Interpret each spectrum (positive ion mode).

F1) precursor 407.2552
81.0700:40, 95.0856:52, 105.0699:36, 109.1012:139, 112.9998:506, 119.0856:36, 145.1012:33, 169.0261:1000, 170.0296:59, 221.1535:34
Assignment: Best ion formula, uncertain: C20H40O6P+. Another ion of the same compound would help confirm this. (p = 0.65). tR 5.5 min.
Peaks: 169.0261 = C4H10O5P+ | 112.9998 = CH6O4P+ | 109.1012 = C8H13+ | 95.0856 = C7H11+

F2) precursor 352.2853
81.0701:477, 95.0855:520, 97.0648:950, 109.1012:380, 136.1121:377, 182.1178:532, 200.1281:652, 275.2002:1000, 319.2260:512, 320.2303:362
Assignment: Best ion formula, uncertain: C21H38NO3+. (p = 0.81). tR 5.5 min.
Peaks: 275.2002 = C18H27O2+ loss of C3H11NO | 200.1281 = C10H18NO3+ | 182.1178 = C10H16NO2+ | 136.1121 = C9H14N+ | 109.1012 = C8H13+ | 97.0648 = C6H9O+ | 95.0855 = C7H11+ | 81.0701 = C6H9+

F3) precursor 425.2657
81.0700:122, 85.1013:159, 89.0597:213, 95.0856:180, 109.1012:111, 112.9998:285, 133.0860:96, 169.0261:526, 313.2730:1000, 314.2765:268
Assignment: Tentatively CCCCCCCCCCCCCCCC(=O)OCC(O)COP(=O)(O)OC or a related isomer (C20H41O7P, [M+H]+). Likely class: Glycerophospholipids. (p = 0.59). tR 5.5 min.
Peaks: 313.2730 = C19H37O3+ | 169.0261 = C4H10O5P+ | 133.0860 = C6H13O3+ | 112.9998 = CH6O4P+ | 109.1012 = C8H13+ | 95.0856 = C7H11+ | 89.0597 = C4H9O2+ | 85.1013 = C6H13+ | 81.0700 = C6H9+
Ranked candidates for C20H41O7P [M+H]+: CCCCCCCCCCCCCCCC(=O)OCC(O)COP(=O)(O)OC: 59% | CCCCCCCCCCCCCCCC(=O)OC(CO)COP(=O)(O)OC (in silico): 5% | not listed: 36%

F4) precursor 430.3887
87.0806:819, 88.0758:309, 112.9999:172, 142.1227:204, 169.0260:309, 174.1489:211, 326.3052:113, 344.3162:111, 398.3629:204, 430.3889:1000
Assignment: Best ion formula, uncertain: C25H52NO4+. (p = 0.59). tR 5.5 min.
Peaks: 430.3889 = C25H52NO4+ (precursor) | 398.3629 = C24H48NO3+ loss of CH4O | 344.3162 = C20H42NO3+ loss of C5H10O | 326.3052 = C20H40NO2+ | 174.1489 = C9H20NO2+ | 142.1227 = C8H16NO+ | 88.0758 = C4H10NO+ | 87.0806 = C5H11O+

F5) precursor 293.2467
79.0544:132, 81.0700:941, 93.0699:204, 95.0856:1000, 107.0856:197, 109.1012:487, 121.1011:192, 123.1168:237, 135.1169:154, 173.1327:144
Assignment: A weak lead: FA 18:3 methyl ester, C19H32O2, [M+H]+. (p = 0.53). tR 5.5 min.
Peaks: 135.1169 = C10H15+ | 123.1168 = C9H15+ | 109.1012 = C8H13+ | 107.0856 = C8H11+ | 95.0856 = C7H11+ | 93.0699 = C7H9+ | 81.0700 = C6H9+ | 79.0544 = C6H7+

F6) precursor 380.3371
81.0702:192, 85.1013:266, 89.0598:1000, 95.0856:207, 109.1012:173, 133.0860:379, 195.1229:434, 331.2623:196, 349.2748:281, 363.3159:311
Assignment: Tentatively 3,6,9,12-Tetraoxatetracosan-1-ol, CCCCCCCCCCCCOCCOCCOCCOCCO or a related isomer (C20H42O5, [M+NH4]+). Likely class: Organooxygen compounds. (p = 0.60). tR 5.5 min.
Peaks: 195.1229 = C8H19O5+ | 109.1012 = C8H13+ | 95.0856 = C7H11+ | 85.1013 = C6H13+ | 81.0702 = C6H9+
Ranked candidates for C20H42O5 [M+NH4]+: 3,6,9,12-Tetraoxatetracosan-1-ol, CCCCCCCCCCCCOCCOCCOCCOCCO: 60% | 1-[2-[2-(2-hydroxyethoxy)ethoxy]ethoxy]tetradecan-2-ol, CCCCCCCCCCCCC(O)COCCOCCOCCO: 4% | not listed: 36%

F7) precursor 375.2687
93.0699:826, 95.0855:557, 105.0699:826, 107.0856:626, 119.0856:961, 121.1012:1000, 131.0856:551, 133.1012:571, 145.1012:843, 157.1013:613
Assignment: Best ion formula, uncertain: C27H35O+. (p = 0.74). tR 5.5 min.
Peaks: 157.1013 = C12H13+ | 145.1012 = C11H13+ | 133.1012 = C10H13+ | 131.0856 = C10H11+ | 119.0856 = C9H11+ | 107.0856 = C8H11+ | 105.0699 = C8H9+ | 95.0855 = C7H11+ | 93.0699 = C7H9+
Ranked candidates: 3-hydroxy-10'-apo-alpha-carotenal, CC(C=CC=O)=CC=CC=C(C)C=CC=C(C)C=CC1C(C)=CC(O)CC1(C)C as [M+H-H2O]+: 13% | CC(C=CC=O)=CC=CC=C(C)C=CC=C(C)C=CC1C(C)=CC=CC1(C)C as [M+H]+ (in silico): 9% | not listed: 78%

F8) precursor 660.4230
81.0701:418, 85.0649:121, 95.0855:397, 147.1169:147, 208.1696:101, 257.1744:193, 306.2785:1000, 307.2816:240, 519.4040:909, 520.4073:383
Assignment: Best ion formula, uncertain: C34H63NO9P+. (p = 0.68). tR 5.5 min.
Peaks: 519.4040 = C32H55O5+ | 306.2785 = C20H36NO+ | 257.1744 = C14H25O4+ | 208.1696 = C13H22NO+ | 147.1169 = C11H15+ | 95.0855 = C7H11+ | 85.0649 = C5H9O+ | 81.0701 = C6H9+
Ranked candidates for C34H62NO9P [M+H]+: CCCCCC=CCC=CCCCCCCCC(=O)NCCOP(=O)(O)OCC(COC(=O)CCCCCCC)OC(=O)CC: 9% | CCCCCC=CCC=CCCCCCCCC(=O)NCCOP(=O)(O)OCC(COC(=O)CC)OC(=O)CCCCCCC: 5% | CCCCCC=CCC=CCCCCCCCC(=O)NCCOP(=O)(O)OCC(COC(C)=O)OC(=O)CCCCCCCC (in silico): 3% | not listed: 83%

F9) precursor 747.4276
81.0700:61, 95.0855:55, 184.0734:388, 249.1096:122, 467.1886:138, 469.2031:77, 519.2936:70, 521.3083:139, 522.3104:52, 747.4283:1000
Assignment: Low-mass fragments fit 95.0855 C7H11+, 81.0700 C6H9+. No confident formula. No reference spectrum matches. tR 5.5 min.

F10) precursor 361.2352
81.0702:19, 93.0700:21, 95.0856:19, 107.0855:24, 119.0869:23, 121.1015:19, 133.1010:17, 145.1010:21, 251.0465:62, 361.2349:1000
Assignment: Likely formula C20H34O4 ([M+Na]+, ion C20H34NaO4+). (p = 0.97). tR 5.5 min.
Peaks: 361.2349 = C20H34NaO4+ (precursor) | 145.1010 = C11H13+ | 133.1010 = C10H13+ | 107.0855 = C8H11+ | 95.0856 = C7H11+ | 93.0700 = C7H9+ | 81.0702 = C6H9+

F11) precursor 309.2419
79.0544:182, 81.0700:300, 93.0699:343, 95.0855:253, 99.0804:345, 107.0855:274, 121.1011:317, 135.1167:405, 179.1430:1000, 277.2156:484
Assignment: A weak lead: FA 18:3;O methyl ester, C19H32O3, [M+H]+. (p = 0.64). tR 5.5 min.
Peaks: 277.2156 = C18H29O2+ loss of CH4O | 179.1430 = C12H19O+ | 135.1167 = C10H15+ | 107.0855 = C8H11+ | 99.0804 = C6H11O+ | 95.0855 = C7H11+ | 93.0699 = C7H9+ | 81.0700 = C6H9+ | 79.0544 = C6H7+

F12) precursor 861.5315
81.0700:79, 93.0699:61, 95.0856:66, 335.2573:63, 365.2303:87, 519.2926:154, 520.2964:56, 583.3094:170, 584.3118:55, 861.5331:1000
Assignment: Likely formula C46H78O13 ([M+Na]+, ion C46H78NaO13+). (p = 0.89). tR 5.5 min.
Peaks: 861.5331 = C46H78NaO13+ (precursor) | 95.0856 = C7H11+ | 93.0699 = C7H9+ | 81.0700 = C6H9+

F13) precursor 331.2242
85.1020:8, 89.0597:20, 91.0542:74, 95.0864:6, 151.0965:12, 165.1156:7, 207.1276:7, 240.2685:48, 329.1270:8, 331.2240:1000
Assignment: A weak lead: FA 18:3;O methyl ester, C19H32O3, [M+Na]+. Another ion of the same compound would help confirm this. (p = 0.60). tR 5.6 min.
Peaks: 331.2240 = C19H32NaO3+ (precursor) | 95.0864 = C7H11+ | 91.0542 = C7H7+ | 85.1020 = C6H13+

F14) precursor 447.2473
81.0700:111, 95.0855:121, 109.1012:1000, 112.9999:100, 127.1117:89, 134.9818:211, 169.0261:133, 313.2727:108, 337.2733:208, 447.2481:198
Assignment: Tentatively CCCCCCCCCCCCCCCC(=O)OCC(O)COP(=O)(O)OC or a related isomer (C20H41O7P, [M+Na]+). Likely class: Glycerophospholipids. (p = 0.51). tR 5.6 min.
Peaks: 447.2481 = C20H41NaO7P+ (precursor) | 337.2733 = C19H38NaO3+ | 313.2727 = C19H37O3+ | 134.9818 = CH5NaO4P+ | 127.1117 = C8H15O+ | 109.1012 = C8H13+ | 95.0855 = C7H11+ | 81.0700 = C6H9+
Ranked candidates for C20H41O7P [M+Na]+: CCCCCCCCCCCCCCCC(=O)OCC(O)COP(=O)(O)OC: 41% | CCCCCCCCCCCCCCCC(=O)OC(CO)COP(=O)(O)OC (in silico): 3% | not listed: 56%

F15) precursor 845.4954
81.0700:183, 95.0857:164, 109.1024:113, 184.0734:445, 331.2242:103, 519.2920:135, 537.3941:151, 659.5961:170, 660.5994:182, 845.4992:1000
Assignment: Low-mass fragments fit 95.0857 C7H11+, 81.0700 C6H9+. No confident formula. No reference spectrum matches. tR 5.6 min.

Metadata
Organism or sample type: Zea mays
Instrument: Q-Exactive
Preparation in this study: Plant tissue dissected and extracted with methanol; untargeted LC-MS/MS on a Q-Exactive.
Material: corn plant tissue
Extract: methanol
Treatment: untreated control
Dataset: Corn-Bacillus Interaction V
